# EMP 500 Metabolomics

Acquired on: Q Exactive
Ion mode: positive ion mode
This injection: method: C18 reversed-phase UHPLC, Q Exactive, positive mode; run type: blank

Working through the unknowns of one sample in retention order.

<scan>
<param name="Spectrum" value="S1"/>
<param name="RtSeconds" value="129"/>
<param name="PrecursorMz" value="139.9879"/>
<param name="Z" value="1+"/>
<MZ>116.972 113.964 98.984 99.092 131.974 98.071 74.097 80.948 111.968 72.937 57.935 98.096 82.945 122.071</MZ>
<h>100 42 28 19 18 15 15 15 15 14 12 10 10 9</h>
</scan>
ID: Likely inorganic or metal-containing ion. A better scan would help confirm this.

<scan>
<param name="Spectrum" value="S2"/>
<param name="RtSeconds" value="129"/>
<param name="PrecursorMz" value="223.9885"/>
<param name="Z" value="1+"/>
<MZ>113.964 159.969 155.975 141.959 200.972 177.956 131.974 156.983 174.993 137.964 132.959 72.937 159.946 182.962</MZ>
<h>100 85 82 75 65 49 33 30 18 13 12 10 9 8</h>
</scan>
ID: Likely inorganic or metal-containing ion.

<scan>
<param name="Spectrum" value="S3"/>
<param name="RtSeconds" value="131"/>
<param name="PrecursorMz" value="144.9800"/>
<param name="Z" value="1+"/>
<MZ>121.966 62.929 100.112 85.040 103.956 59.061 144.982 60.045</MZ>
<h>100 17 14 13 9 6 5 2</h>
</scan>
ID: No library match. No confident formula.

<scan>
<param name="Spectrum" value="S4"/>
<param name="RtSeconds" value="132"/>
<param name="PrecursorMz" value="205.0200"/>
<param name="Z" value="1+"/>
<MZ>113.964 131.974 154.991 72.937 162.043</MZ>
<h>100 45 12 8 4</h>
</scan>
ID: Likely inorganic or metal-containing ion.

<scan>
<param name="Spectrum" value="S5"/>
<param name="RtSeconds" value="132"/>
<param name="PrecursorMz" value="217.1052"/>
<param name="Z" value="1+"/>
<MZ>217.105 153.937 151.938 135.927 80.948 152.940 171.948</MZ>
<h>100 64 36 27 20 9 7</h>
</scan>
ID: Likely inorganic or metal-containing ion.

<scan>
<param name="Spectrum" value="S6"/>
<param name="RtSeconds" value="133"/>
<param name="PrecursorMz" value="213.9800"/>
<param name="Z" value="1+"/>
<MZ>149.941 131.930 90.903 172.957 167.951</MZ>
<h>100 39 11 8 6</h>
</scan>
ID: Likely inorganic or metal-containing ion.

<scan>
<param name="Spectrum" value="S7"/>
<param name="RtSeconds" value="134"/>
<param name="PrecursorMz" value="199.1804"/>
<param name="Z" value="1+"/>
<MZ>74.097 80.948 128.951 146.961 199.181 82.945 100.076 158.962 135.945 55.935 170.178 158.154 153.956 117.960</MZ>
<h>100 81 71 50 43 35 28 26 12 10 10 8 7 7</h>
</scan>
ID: Best ion formula, uncertain: C11H23N2O+. Much of the strong signal is not assigned to this ion.

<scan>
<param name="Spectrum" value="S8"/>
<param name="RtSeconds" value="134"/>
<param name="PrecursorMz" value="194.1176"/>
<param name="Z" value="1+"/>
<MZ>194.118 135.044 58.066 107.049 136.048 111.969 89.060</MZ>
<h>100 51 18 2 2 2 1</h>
<assignment>"C11H16NO2+ (precursor)" "C8H7O2+ (loss of C3H9N)" "C3H8N+" "C7H7O+ (loss of C4H9NO)" "" "" ""</assignment>
</scan>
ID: [M]+ of C11H16NO2; best candidate, uncertain: (4-carboxyphenyl)methyl-trimethylazanium, C[N+](C)(C)Cc1ccc(C(=O)O)cc1.
Chance of each structure for C11H16NO2 [M]+: (4-carboxyphenyl)methyl-trimethylazanium, C[N+](C)(C)Cc1ccc(C(=O)O)cc1, p=58% | (3-carboxyphenyl)methyl-trimethylazanium, C[N+](C)(C)Cc1cccc(C(=O)O)c1, p=6% | not listed, p=36%

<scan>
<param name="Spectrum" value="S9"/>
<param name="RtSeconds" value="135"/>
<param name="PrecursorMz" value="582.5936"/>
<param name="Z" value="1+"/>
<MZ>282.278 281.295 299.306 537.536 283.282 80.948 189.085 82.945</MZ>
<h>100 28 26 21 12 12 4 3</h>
<assignment>"C18H36NO+" "C18H37N2+" "C18H39N2O+" "C34H69N2O2+ (loss of C2H7N)" "" "" "" ""</assignment>
</scan>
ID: Tentatively N-[2-(hexadecanoylamino)ethyl]octadecanamide, CCCCCCCCCCCCCCCCCC(=O)NCCNC(=O)CCCCCCCCCCCCCCC or a related isomer (C36H72N2O2, [M+NH4]+).
Chance of each structure for C36H72N2O2 [M+NH4]+: N-[2-(hexadecanoylamino)ethyl]octadecanamide, CCCCCCCCCCCCCCCCCC(=O)NCCNC(=O)CCCCCCCCCCCCCCC, p=64% | not listed, p=36%

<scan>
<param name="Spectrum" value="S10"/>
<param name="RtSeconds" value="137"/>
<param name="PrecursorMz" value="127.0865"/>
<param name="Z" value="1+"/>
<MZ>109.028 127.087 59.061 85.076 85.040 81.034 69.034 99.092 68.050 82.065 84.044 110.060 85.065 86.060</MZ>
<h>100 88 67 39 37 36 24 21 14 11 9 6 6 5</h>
<assignment>"" "C6H11N2O+ (precursor)" "C2H7N2+ (loss of C4H4O)" "C4H9N2+ (loss of C2H2O)" "C3H5N2O+ (loss of C3H6)" "C5H5O+ (loss of CH6N2)" "C4H5O+ (loss of C2H6N2)" "C5H11N2+ (loss of CO)" "C4H6N+ (loss of C2H5NO)" "C5H8N+ (loss of CH3NO)" "C4H6NO+ (loss of C2H5N)" "C6H8NO+ (loss of NH3)" "C5H9O+ (loss of CH2N2)" "C4H8NO+ (loss of C2H3N)"</assignment>
</scan>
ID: C6H11N2O+; most likely C6H10N2O as [M+H]+. No structure assigned.
Chance of each structure for C6H10N2O [M+H]+: 2,4-dimethyl-4,5-dihydro-1H-pyrimidin-6-one, CC1=NC(C)CC(=O)N1, p=32% | 2,5-dimethyl-4,5-dihydro-1H-pyrimidin-6-one, CC1=NCC(C)C(=O)N1, p=12% | 2-methyl-1,4,5,6-tetrahydro-1,3-diazepin-7-one, CC1=NCCCC(=O)N1, p=5% | not listed, p=51%

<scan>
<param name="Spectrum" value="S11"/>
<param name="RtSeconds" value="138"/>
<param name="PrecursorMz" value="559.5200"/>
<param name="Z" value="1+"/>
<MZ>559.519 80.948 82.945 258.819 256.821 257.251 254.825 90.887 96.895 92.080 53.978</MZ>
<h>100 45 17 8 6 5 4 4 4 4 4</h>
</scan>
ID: Likely inorganic or metal-containing ion. A better scan would help confirm this.

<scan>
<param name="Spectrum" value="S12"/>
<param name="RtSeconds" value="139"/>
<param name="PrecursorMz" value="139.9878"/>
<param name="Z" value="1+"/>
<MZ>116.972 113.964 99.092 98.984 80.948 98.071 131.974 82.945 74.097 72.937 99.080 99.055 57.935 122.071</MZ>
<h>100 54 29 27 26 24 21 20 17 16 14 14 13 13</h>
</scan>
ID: Likely inorganic or metal-containing ion. A better scan would help confirm this.

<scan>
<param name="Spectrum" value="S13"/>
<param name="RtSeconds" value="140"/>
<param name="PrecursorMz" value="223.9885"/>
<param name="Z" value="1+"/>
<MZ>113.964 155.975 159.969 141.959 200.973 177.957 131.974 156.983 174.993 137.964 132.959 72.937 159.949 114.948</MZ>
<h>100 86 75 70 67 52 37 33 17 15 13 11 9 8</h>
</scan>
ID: Likely inorganic or metal-containing ion.

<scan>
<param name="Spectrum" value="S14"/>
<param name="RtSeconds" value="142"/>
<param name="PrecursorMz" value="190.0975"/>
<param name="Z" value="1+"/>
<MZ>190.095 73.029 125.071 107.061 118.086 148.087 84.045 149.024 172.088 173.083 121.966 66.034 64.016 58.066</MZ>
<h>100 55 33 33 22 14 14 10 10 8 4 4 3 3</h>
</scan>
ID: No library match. No confident formula. Losses from the precursor: H2O to 172.088, C2H2O to 148.087.

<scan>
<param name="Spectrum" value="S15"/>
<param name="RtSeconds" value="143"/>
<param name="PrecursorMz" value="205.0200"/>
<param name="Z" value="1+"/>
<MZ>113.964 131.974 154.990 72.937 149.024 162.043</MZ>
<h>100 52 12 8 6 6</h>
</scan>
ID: Likely inorganic or metal-containing ion.
